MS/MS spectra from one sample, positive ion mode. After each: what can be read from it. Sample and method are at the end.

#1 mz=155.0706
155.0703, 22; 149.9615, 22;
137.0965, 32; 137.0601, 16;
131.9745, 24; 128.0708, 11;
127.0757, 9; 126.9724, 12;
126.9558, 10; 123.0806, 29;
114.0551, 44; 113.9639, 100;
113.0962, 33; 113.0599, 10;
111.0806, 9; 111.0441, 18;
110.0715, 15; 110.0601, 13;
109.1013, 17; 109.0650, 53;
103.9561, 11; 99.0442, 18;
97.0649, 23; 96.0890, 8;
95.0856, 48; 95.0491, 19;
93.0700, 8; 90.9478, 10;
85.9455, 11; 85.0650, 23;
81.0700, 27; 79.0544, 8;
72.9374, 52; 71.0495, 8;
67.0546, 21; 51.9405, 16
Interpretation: Likely formula C8H10O3 ([M+H]+, ion C8H11O3+). Observed at 1.8 min.

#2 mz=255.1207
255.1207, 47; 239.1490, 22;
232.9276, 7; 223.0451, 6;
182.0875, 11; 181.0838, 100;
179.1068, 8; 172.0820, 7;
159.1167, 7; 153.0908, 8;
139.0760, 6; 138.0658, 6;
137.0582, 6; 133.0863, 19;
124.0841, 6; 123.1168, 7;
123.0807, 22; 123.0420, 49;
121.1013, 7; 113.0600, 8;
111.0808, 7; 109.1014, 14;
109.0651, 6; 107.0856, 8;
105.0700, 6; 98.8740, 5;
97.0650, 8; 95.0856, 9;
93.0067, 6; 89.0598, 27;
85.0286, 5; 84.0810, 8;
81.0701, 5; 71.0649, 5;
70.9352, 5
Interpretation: Fragment formulas: 181.0838 C8H14NaO3+, 133.0863 C6H13O3+, 123.0420 C5H8NaO2+, 109.1014 C8H13+, 95.0856 C7H11+, 89.0598 C4H9O2+. Tentative composition C11H20NaO5+. (p = 0.59). Observed at 1.9 min.

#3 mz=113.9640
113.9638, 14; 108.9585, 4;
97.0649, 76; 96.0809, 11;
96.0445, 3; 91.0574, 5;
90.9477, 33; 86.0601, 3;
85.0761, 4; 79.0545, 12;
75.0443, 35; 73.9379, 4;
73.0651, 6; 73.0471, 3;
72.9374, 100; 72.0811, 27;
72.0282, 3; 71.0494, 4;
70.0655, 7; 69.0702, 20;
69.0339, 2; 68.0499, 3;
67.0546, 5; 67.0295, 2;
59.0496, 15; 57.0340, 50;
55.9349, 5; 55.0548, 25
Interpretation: Likely iron adduct ion: FeC2H4NO+. (p = 0.95). Observed at 1.9 min.

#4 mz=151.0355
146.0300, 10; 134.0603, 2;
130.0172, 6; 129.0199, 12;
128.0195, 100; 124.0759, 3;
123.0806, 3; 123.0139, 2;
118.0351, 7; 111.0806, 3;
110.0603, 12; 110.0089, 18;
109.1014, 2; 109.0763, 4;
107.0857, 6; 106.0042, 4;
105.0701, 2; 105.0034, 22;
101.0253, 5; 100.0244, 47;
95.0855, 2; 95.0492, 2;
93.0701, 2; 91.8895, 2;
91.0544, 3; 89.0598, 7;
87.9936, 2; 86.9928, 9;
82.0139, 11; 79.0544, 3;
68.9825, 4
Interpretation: Likely magnesium adduct ion: MgC5H7N2O2+. (p = 0.79). Observed at 2.0 min.

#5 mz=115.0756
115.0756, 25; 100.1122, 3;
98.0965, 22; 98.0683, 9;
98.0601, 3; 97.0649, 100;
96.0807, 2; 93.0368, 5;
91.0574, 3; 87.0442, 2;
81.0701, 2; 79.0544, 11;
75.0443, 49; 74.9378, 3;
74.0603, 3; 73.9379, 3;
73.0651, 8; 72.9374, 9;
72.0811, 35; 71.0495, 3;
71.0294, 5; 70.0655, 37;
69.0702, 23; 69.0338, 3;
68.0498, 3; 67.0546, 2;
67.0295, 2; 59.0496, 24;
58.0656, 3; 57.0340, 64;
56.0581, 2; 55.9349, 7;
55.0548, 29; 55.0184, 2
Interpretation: Mass differences fit H2O to 97.0649, 2 H2O to 79.0544, CH2O2 to 69.0702, C2H4O2 to 55.0548. Low-mass fragments fit 97.0649 C6H9O+, 75.0443 C3H7O2+, 73.0651 C4H9O+, 70.0655 C4H8N+, 69.0702 C5H9+, 59.0496 C3H7O+, 57.0340 C3H5O+, 55.0548 C4H7+. Possible markers: 70.0655 (proline immonium). Observed at 1.9 min.

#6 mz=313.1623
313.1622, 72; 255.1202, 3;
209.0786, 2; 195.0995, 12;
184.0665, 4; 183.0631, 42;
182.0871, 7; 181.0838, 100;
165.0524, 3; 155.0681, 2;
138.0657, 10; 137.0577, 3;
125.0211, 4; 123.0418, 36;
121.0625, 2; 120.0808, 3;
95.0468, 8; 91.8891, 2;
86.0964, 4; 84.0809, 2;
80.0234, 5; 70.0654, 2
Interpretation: Main product ions: 183.0631 C7H12NaO4+, 181.0838 C8H14NaO3+. Likely formula C14H26O6 ([M+Na]+, ion C14H26NaO6+). (p = 0.89). Observed at 1.9 min.

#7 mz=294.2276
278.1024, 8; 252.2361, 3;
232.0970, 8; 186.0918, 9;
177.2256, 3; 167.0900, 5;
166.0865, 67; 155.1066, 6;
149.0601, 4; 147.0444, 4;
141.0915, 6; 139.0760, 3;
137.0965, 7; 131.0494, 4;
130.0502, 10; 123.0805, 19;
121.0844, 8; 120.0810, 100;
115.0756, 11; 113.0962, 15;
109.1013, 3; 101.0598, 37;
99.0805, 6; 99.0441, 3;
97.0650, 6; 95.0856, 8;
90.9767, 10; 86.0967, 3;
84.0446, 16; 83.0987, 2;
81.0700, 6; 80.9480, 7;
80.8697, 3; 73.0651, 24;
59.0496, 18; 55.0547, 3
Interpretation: The ion is C14H32NO5+. This scan alone may not settle the call. (p = 0.94). Observed at 1.8 min.

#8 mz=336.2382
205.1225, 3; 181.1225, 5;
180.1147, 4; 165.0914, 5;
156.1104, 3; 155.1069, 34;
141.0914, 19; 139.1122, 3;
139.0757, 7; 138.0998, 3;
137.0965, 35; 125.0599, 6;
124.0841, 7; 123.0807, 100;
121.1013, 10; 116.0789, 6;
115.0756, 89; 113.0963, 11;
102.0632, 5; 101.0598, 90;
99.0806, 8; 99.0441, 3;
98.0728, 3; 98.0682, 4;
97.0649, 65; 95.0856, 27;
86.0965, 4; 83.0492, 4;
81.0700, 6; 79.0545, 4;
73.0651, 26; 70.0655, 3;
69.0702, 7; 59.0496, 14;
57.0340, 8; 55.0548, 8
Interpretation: Peaks explained: 137.0965 C9H13O+, 115.0756 C6H11O2+, 101.0598 C5H9O2+, 97.0649 C6H9O+. Likely formula C16H30O6 ([M+NH4]+, ion C16H34NO6+). (p = 0.89). Observed at 1.9 min.

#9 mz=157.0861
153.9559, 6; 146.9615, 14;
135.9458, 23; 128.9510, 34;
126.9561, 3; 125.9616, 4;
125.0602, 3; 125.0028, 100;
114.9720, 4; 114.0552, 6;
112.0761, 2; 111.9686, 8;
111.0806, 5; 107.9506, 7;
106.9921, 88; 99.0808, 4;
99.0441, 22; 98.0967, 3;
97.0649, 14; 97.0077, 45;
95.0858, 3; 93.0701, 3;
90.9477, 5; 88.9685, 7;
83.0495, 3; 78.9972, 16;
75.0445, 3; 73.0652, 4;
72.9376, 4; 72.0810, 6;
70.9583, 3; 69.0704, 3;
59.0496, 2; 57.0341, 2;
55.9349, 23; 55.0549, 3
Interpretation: Assigned ions: 111.0806 C7H11O+, 99.0441 C5H7O2+, 97.0649 C6H9O+. Tentative composition C8H13O3+. Much of the strong signal is not assigned to this ion. Observed at 2.0 min.

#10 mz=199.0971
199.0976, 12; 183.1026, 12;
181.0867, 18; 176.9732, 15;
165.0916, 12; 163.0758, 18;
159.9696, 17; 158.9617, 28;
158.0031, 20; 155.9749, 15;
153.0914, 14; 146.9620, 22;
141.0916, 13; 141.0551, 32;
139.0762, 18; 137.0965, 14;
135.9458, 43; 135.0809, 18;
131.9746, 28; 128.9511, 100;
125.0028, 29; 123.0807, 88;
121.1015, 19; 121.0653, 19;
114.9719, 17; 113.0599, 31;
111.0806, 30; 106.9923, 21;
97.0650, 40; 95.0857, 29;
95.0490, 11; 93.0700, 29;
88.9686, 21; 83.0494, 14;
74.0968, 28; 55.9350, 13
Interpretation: Fragments: 141.0551 C7H9O3+, 113.0599 C6H9O2+, 97.0650 C6H9O+. Tentative composition C10H15O4+. (p = 0.55). Observed at 1.8 min.

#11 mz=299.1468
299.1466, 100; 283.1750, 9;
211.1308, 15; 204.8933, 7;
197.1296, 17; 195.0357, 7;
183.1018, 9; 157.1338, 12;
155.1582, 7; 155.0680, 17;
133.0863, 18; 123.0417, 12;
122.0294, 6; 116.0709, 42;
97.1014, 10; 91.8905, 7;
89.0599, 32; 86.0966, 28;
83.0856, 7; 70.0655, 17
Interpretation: Candidate ion formulas, none certain: C11H19N6O4+ 0.33. Low-mass fragments fit 157.1338 C8H17N2O+, 133.0863 C6H13O3+, 116.0709 C5H10NO2+, 97.1014 C7H13+, 89.0599 C4H9O2+, 86.0966 C5H12N+, 83.0856 C6H11+, 70.0655 C4H8N+. Possible markers: 133.0863 (polyethylene glycol unit), 89.0599 (polyethylene glycol unit), 86.0966 (leucine or isoleucine immonium). Observed at 1.9 min.

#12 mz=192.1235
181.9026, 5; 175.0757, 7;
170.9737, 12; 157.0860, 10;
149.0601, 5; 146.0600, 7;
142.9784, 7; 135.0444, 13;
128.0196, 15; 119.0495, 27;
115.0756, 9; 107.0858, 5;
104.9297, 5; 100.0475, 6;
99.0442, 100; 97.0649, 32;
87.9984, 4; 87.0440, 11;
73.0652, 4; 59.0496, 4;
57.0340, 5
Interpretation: Fragment formulas: 99.0442 C5H7O2+, 97.0649 C6H9O+, 87.0440 C4H7O2+. Likely formula C8H14O4 ([M+NH4]+, ion C8H18NO4+). (p = 0.76). Observed at 1.8 min.

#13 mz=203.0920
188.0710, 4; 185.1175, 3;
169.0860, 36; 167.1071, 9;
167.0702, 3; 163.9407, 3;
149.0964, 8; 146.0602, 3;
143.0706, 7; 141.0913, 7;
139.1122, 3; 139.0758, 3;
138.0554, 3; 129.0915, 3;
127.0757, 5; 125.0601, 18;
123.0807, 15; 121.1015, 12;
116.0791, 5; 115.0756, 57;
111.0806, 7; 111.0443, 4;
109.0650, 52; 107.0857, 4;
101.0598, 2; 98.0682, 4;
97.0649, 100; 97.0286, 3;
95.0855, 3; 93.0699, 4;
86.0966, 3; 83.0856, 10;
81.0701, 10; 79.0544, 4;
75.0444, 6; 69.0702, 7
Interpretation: Tentative composition C9H15O5+. This ion alone may not settle the call. (p = 0.66). Observed at 1.9 min.

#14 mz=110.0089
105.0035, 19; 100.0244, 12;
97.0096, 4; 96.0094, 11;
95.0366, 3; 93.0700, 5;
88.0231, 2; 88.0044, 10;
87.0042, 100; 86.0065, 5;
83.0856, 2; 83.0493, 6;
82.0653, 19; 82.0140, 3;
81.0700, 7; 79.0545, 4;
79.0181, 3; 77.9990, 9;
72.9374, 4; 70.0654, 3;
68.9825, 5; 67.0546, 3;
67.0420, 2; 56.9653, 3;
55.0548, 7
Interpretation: Likely magnesium adduct ion: MgC3H4NO2+. (p = 0.94). Observed at 2.0 min.

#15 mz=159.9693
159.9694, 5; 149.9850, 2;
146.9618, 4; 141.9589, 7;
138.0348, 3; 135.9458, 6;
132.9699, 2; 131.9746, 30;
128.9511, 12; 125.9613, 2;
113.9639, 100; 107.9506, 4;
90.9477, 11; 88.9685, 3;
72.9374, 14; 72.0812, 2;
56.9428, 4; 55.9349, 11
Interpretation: Likely inorganic or metal-containing ion. (p = 0.80). Observed at 1.8 min.

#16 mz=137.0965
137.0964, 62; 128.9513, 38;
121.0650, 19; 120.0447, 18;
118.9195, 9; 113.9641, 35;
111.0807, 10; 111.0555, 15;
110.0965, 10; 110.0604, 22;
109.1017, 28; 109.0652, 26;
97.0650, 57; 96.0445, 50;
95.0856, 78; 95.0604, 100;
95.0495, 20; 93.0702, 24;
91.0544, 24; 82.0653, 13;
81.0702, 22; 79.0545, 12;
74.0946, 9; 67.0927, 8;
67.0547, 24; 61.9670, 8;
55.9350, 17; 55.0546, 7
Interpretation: Peaks explained: 109.1017 C8H13+, 109.0652 C7H9O+, 97.0650 C6H9O+, 95.0856 C7H11+. The ion is C9H13O+. (p = 1.00). Observed at 1.9 min.

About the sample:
Source: Mus musculus
Acquired on: Q Exactive
Preparation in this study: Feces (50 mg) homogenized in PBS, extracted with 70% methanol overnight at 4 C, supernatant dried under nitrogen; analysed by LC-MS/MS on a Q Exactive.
Material: feces
Treatment: mono-colonized with Closhidium histolytica
Project: Mono-Colonized GF Reporter Mice
Keywords: Germ-free, Mouse
